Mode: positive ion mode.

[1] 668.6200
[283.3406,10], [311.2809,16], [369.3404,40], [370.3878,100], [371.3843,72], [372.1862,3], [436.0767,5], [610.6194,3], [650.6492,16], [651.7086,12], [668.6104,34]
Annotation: Tentative composition C41H82NO5+. A better scan would help confirm this. Retention 1712 s.

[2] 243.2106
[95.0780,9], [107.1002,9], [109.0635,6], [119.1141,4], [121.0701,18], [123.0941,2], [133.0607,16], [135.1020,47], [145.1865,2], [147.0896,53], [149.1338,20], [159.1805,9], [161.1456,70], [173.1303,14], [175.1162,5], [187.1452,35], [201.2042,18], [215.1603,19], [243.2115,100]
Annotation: Ion formula C18H27+; adduct and structure open. A better scan would help confirm this. Much of the strong signal is not assigned to this ion. Retention 1713 s.

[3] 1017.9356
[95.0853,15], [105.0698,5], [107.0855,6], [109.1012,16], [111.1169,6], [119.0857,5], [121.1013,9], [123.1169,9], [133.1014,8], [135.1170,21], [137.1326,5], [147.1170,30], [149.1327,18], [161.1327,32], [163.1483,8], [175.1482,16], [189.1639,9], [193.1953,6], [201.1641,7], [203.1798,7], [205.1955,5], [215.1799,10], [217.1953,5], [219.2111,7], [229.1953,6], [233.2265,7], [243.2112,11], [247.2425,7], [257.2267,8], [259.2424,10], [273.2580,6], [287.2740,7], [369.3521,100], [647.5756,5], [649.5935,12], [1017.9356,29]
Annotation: Small ions: 163.1483 C12H19+, 161.1327 C12H17+, 149.1327 C11H17+, 147.1170 C11H15+, 135.1170 C10H15+, 133.1014 C10H13+, 123.1169 C9H15+, 121.1013 C9H13+, 119.0857 C9H11+, 111.1169 C8H15+, 109.1012 C8H13+, 107.0855 C8H11+, 105.0698 C8H9+, 95.0853 C7H11+. No formula scored well. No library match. Retention 1714 s.

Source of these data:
Source: Homo sapiens
Instrument: LTQ Velos ETD
Clinical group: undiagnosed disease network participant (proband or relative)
Material: blood plasma
Method: LC-MS/MS lipidomics positive mode
Dataset: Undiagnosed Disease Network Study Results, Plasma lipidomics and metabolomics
